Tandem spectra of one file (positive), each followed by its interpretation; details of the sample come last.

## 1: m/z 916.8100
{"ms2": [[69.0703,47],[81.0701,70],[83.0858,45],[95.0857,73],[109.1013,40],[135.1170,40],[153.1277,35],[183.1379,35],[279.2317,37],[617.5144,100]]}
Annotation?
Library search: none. No formula scored well. By mass alone: 153.1277 C10H17O+, 135.1170 C10H15+, 109.1013 C8H13+, 95.0857 C7H11+, 83.0858 C6H11+, 81.0701 C6H9+, 69.0703 C5H9+. Retention time: 434 s.

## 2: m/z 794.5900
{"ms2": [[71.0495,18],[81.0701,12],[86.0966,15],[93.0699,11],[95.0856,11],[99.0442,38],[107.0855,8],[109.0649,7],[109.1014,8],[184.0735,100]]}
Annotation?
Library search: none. No formula scored well. By mass alone: 109.1014 C8H13+, 107.0855 C8H11+, 99.0442 C5H7O2+, 95.0856 C7H11+, 93.0699 C7H9+, 86.0966 C5H12N+, 81.0701 C6H9+, 71.0495 C4H7O+. Retention time: 410 s.

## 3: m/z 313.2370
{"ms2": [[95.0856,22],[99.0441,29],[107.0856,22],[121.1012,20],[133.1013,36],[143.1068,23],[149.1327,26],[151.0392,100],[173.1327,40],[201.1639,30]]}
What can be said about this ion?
Best ion formula, uncertain: C18H33O4+. Confidence 0.53. Retention time: 169 s.
Fragment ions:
- 95.0856: C7H11+
- 99.0441: C5H7O2+
- 107.0856: C8H11+
- 143.1068: C8H15O2+
- 149.1327: C11H17+
- 201.1639: C15H21+

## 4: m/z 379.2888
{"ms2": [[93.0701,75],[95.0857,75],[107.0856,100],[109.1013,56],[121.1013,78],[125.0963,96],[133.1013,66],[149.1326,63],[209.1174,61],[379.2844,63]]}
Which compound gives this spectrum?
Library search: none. Candidate ion formulas, none certain: C20H43O4S+ (score 0.31, explains 95%). By mass alone: 149.1326 C11H17+, 109.1013 C8H13+, 107.0856 C8H11+, 95.0857 C7H11+, 93.0701 C7H9+. Retention time: 259 s.

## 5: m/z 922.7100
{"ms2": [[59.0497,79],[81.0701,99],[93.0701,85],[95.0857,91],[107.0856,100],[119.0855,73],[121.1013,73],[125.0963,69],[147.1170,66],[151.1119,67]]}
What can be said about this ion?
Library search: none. No formula scored well. By mass alone: 151.1119 C10H15O+, 147.1170 C11H15+, 119.0855 C9H11+, 107.0856 C8H11+, 95.0857 C7H11+, 93.0701 C7H9+, 81.0701 C6H9+, 59.0497 C3H7O+. Retention time: 442 s.

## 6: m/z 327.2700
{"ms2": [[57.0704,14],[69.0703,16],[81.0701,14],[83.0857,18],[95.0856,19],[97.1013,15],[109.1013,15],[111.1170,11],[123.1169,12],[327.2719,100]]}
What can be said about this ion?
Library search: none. Candidate ion formulas, none certain: C23H35O+ (score 0.27, explains 88%). By mass alone: 123.1169 C9H15+, 111.1170 C8H15+, 109.1013 C8H13+, 97.1013 C7H13+, 95.0856 C7H11+, 83.0857 C6H11+, 81.0701 C6H9+, 69.0703 C5H9+, 57.0704 C4H9+. Retention time: 342 s.

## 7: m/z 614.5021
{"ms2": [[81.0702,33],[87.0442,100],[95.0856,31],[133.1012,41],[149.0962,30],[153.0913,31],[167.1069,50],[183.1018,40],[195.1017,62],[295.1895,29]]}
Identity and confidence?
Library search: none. Candidate ion formulas, none certain: C35H68NO7+ (score 0.28, explains 100%). By mass alone: 95.0856 C7H11+, 87.0442 C4H7O2+, 81.0702 C6H9+. Retention time: 366 s.

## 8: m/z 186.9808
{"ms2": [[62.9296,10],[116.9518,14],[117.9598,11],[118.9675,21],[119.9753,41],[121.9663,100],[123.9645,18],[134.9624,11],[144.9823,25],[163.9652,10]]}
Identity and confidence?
Likely inorganic or metal-containing ion. Confidence 0.80. Retention time: 440 s.

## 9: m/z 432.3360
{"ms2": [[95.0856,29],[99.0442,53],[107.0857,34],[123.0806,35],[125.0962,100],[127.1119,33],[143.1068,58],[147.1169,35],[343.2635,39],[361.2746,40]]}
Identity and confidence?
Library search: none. No formula scored well. By mass alone: 147.1169 C11H15+, 143.1068 C8H15O2+, 127.1119 C8H15O+, 107.0857 C8H11+, 99.0442 C5H7O2+, 95.0856 C7H11+. Retention time: 205 s.

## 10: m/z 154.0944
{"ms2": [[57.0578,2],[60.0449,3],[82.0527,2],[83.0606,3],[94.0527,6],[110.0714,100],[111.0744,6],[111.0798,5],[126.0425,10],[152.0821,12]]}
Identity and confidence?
Best ion formula, uncertain: C9H13O2+. What was isolated is the M+1 isotope of that ion. Retention time: 30 s.

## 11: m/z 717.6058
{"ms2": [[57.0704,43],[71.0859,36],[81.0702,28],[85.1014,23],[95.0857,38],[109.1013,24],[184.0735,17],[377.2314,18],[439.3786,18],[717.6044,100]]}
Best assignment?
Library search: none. No formula scored well. By mass alone: 109.1013 C8H13+, 95.0857 C7H11+, 85.1014 C6H13+, 81.0702 C6H9+, 71.0859 C5H11+, 57.0704 C4H9+. Retention time: 445 s.

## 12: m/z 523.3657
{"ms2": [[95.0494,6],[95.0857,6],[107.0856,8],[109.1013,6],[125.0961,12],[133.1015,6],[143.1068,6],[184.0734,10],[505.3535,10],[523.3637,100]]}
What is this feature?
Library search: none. No formula scored well. Neutral losses: H2O to 505.3535. By mass alone: 109.1013 C8H13+, 107.0856 C8H11+, 95.0857 C7H11+, 95.0494 C6H7O+. Retention time: 221 s.

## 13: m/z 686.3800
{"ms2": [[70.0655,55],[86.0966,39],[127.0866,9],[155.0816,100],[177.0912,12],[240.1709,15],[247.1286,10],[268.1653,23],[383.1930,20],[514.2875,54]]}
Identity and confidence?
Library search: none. No formula scored well. By mass alone: 155.0816 C7H11N2O2+, 86.0966 C5H12N+, 70.0655 C4H8N+. Often a marker: 86.0966 (leucine or isoleucine immonium), 70.0655 (proline immonium); isomers are possible. Retention time: 154 s.

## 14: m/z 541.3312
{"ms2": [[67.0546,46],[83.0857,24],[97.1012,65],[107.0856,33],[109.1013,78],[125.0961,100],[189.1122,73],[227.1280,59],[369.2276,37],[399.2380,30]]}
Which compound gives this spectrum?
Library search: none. No formula scored well. By mass alone: 109.1013 C8H13+, 107.0856 C8H11+, 97.1012 C7H13+, 83.0857 C6H11+, 67.0546 C5H7+. Retention time: 300 s.

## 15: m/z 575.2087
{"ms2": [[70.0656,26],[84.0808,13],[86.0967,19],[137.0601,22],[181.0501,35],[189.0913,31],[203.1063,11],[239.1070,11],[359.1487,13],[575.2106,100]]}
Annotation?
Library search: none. No formula scored well. By mass alone: 86.0967 C5H12N+, 84.0808 C5H10N+, 70.0656 C4H8N+. Often a marker: 86.0967 (leucine or isoleucine immonium), 84.0808 (lysine or pipecolate immonium), 70.0656 (proline immonium); isomers are possible. Retention time: 141 s.

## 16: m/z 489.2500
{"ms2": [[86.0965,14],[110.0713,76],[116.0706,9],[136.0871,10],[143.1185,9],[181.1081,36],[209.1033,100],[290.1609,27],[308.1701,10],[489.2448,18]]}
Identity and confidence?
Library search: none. No formula scored well. By mass alone: 143.1185 C7H15N2O+, 116.0706 C5H10NO2+, 110.0713 C5H8N3+, 86.0965 C5H12N+. Often a marker: 110.0713 (histidine immonium); isomers are possible. Retention time: 44 s.

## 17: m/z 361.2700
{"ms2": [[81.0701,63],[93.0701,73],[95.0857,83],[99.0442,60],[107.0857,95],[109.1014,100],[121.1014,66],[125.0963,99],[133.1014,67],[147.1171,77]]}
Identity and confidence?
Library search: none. No formula scored well. By mass alone: 147.1171 C11H15+, 109.1014 C8H13+, 107.0857 C8H11+, 99.0442 C5H7O2+, 95.0857 C7H11+, 93.0701 C7H9+, 81.0701 C6H9+. Retention time: 254 s.

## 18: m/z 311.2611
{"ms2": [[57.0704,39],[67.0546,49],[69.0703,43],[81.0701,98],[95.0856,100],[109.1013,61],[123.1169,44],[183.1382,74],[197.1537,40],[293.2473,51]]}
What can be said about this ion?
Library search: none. No formula scored well. By mass alone: 109.1013 C8H13+, 95.0856 C7H11+, 81.0701 C6H9+, 69.0703 C5H9+, 67.0546 C5H7+, 57.0704 C4H9+. Retention time: 328 s.

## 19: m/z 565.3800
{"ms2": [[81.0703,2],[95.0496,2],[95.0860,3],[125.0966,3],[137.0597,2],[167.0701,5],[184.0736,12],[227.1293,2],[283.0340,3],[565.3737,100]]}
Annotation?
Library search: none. No formula scored well. By mass alone: 95.0860 C7H11+, 95.0496 C6H7O+, 81.0703 C6H9+. Retention time: 220 s.

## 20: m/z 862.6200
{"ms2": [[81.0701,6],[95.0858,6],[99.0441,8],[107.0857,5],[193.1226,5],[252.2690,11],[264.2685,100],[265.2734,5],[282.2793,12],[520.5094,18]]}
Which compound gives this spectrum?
A weak lead: Hex2Cer 34:1;O2, C46H87NO13, [M+H]+. Confidence 0.67. Retention time: 437 s.
Fragment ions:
- 81.0701: C6H9+
- 95.0858: C7H11+
- 99.0441: C5H7O2+
- 107.0857: C8H11+
- 193.1226: C12H17O2+
- 252.2690: C17H34N+
- 264.2685: C18H34N+
- 282.2793: C18H36NO+
- 520.5094: C34H66NO2+

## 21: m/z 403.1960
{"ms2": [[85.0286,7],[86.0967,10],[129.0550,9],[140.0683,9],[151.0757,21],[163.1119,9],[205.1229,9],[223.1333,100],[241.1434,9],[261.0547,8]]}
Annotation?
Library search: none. No formula scored well. Neutral losses: C6H12O6 to 223.1333. By mass alone: 163.1119 C11H15O+, 129.0550 C6H9O3+, 86.0967 C5H12N+, 85.0286 C4H5O2+. Retention time: 63 s.

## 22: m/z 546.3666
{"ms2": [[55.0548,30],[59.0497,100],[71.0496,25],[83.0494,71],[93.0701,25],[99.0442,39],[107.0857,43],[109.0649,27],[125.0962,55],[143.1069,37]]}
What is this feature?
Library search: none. Candidate ion formulas, none certain: C28H52NO9+ (score 0.16, explains 100%). By mass alone: 143.1069 C8H15O2+, 109.0649 C7H9O+, 107.0857 C8H11+, 99.0442 C5H7O2+, 93.0701 C7H9+, 83.0494 C5H7O+, 71.0496 C4H7O+, 59.0497 C3H7O+, 55.0548 C4H7+. Retention time: 254 s.

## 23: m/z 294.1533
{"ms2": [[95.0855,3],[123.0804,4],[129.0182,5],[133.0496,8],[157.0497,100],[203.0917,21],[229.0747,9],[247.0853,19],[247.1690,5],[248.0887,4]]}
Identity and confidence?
[M+NH4]+ of C12H20O7, probably Triethyl citrate, CCOC(=O)CC(O)(CC(=O)OCC)C(=O)OCC. Likely class: Carboxylic acids and derivatives. Confidence 0.81. Retention time: 207 s.
Fragment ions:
- 129.0182: C5H5O4+
- 133.0496: C5H9O4+
- 157.0497: C7H9O4+
- 203.0917: C9H15O5+ (C3H9NO2 lost)
Structure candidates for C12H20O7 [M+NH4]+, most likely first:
- Triethyl citrate, CCOC(=O)CC(O)(CC(=O)OCC)C(=O)OCC 0.81
- other 0.19

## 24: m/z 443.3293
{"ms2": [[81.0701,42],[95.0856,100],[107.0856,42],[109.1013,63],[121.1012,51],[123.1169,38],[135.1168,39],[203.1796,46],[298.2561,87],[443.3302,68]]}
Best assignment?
Ion C24H47N2O3S+, likely [M+H]+ of C24H46N2O3S; structure open. A better scan would help confirm this. Confidence 0.83. Retention time: 361 s.
Fragment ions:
- 81.0701: C6H9+
- 95.0856: C7H11+
- 107.0856: C8H11+
- 109.1013: C8H13+
- 123.1169: C9H15+
- 135.1168: C10H15+
- 203.1796: C15H23+
- 298.2561: C18H36NS+
- 443.3302: C24H47N2O3S+ precursor
Structure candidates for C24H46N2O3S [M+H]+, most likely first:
- CCCCCCCCCCCCCCCC1NC(C(=O)NC(C(=O)O)C(C)C)CS1 (in silico) 0.13
- other 0.87

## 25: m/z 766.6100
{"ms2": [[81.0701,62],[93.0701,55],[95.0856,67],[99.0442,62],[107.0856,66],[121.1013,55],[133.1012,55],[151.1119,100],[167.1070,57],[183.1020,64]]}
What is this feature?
Best ion formula, uncertain: C45H85NO6P+. This ion alone may not settle the call. Confidence 0.53. Retention time: 420 s.
Fragment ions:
- 81.0701: C6H9+
- 93.0701: C7H9+
- 95.0856: C7H11+
- 99.0442: C5H7O2+
- 107.0856: C8H11+
- 151.1119: C10H15O+
- 167.1070: C10H15O2+
- 183.1020: C10H15O3+

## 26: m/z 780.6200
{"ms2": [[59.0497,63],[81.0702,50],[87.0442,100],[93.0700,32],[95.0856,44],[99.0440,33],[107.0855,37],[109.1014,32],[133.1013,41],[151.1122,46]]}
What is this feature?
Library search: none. No formula scored well. By mass alone: 151.1122 C10H15O+, 109.1014 C8H13+, 107.0855 C8H11+, 95.0856 C7H11+, 93.0700 C7H9+, 87.0442 C4H7O2+, 81.0702 C6H9+, 59.0497 C3H7O+. Retention time: 451 s.

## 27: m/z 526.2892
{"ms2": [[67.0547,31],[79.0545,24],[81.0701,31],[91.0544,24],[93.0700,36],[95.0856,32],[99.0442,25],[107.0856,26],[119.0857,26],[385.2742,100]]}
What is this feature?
Probably LPE 22:6, C27H44NO7P, as [M+H]+. Confidence 0.82. Retention time: 301 s.
Fragment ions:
- 67.0547: C5H7+
- 79.0545: C6H7+
- 81.0701: C6H9+
- 91.0544: C7H7+
- 93.0700: C7H9+
- 95.0856: C7H11+
- 99.0442: C5H7O2+
- 107.0856: C8H11+
- 119.0857: C9H11+
- 385.2742: C25H37O3+

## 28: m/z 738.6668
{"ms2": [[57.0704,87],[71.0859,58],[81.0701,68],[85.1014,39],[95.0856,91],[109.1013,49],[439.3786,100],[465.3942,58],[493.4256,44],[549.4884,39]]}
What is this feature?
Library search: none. No formula scored well. By mass alone: 109.1013 C8H13+, 95.0856 C7H11+, 85.1014 C6H13+, 81.0701 C6H9+, 71.0859 C5H11+, 57.0704 C4H9+. Retention time: 445 s.

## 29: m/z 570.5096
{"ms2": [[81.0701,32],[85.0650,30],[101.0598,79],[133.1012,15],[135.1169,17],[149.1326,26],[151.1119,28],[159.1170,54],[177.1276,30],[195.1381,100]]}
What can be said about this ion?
Best ion formula, uncertain: C34H68NO5+. A better scan would help confirm this. Confidence 0.88. Retention time: 448 s.
Fragment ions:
- 81.0701: C6H9+
- 85.0650: C5H9O+
- 101.0598: C5H9O2+
- 135.1169: C10H15+
- 149.1326: C11H17+
- 151.1119: C10H15O+
- 159.1170: C12H15+
- 177.1276: C12H17O+
- 195.1381: C12H19O2+

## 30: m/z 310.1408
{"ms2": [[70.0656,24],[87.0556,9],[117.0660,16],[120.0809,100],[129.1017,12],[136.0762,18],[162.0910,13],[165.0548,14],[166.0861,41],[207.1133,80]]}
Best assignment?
Tentatively Ser-Phe-Gly, NC(CO)C(=O)NC(Cc1ccccc1)C(=O)NCC(=O)O or a related isomer (C14H19N3O5, [M+H]+). Likely class: Polypeptides. Confidence 0.70. Retention time: 59 s.
Fragment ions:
- 70.0656: C4H8N+
- 87.0556: C3H7N2O+
- 117.0660: C4H9N2O2+
- 120.0809: C8H10N+
- 129.1017: C6H13N2O+
- 136.0762: C8H10NO+
- 162.0910: C10H12NO+
- 165.0548: C9H9O3+
- 166.0861: C9H12NO2+
- 207.1133: C11H15N2O2+
Structure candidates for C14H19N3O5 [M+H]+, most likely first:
- Ser-Phe-Gly, NC(CO)C(=O)NC(Cc1ccccc1)C(=O)NCC(=O)O 0.70
- other 0.30

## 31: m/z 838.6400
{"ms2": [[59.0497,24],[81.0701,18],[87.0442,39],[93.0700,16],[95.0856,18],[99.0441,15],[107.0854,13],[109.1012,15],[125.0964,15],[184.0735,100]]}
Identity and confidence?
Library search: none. No formula scored well. By mass alone: 109.1012 C8H13+, 107.0854 C8H11+, 95.0856 C7H11+, 93.0700 C7H9+, 87.0442 C4H7O2+, 81.0701 C6H9+, 59.0497 C3H7O+. Retention time: 429 s.

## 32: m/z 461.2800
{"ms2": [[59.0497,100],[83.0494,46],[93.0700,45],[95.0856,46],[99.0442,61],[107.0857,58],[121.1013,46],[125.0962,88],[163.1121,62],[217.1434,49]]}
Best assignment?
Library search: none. Candidate ion formulas, none certain: C21H41N4O5S+ (score 0.32, explains 100%). By mass alone: 163.1121 C11H15O+, 107.0857 C8H11+, 99.0442 C5H7O2+, 95.0856 C7H11+, 93.0700 C7H9+, 83.0494 C5H7O+, 59.0497 C3H7O+. Retention time: 225 s.

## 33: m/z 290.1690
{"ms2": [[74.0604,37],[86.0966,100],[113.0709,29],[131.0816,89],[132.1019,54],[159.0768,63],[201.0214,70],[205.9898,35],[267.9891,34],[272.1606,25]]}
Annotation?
Ion C12H24N3O5+, likely [M+H]+ of C12H23N3O5; structure open. Confidence 0.86. Retention time: 45 s.
Fragment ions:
- 74.0604: C3H8NO+
- 86.0966: C5H12N+
- 113.0709: C5H9N2O+
- 131.0816: C5H11N2O2+
- 132.1019: C6H14NO2+
- 159.0768: C6H11N2O3+
- 272.1606: C12H22N3O4+ (H2O lost)

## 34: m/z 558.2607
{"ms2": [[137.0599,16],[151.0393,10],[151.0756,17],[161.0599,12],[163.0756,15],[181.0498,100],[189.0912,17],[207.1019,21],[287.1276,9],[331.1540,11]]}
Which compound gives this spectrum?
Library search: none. Candidate ion formulas, none certain: C32H36N3O6+ (score 0.09, explains 93%). Retention time: 138 s.

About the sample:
Organism: Homo sapiens
Instrument: Q Exactive
Clinical group: healthy
Extract: ethanol-water (9:1)
Material: vagina
Method: C18 positive ESI, Q Exactive
Project: Amerindians UrbanizationGradient
